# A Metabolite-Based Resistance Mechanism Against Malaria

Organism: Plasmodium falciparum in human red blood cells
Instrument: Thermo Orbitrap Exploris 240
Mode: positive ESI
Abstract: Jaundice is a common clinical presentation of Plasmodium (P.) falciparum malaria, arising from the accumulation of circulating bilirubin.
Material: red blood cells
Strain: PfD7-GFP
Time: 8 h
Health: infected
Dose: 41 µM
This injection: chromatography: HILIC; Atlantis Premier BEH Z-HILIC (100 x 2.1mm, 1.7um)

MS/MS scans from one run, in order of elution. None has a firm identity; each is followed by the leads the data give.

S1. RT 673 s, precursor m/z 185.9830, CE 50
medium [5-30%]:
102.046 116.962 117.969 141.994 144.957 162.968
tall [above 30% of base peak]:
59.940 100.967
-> Likely inorganic or metal-containing ion. Estimated probability 0.80.

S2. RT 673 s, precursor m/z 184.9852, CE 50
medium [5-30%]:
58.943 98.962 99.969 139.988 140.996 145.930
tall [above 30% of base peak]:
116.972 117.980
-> Likely inorganic or metal-containing ion. Estimated probability 0.80.

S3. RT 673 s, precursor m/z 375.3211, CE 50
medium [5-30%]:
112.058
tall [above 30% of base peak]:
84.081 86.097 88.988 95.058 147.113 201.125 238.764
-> Tentative composition C20H43N2O4+. A better scan would help confirm this. Estimated probability 0.87. The spectrum may be mixed.
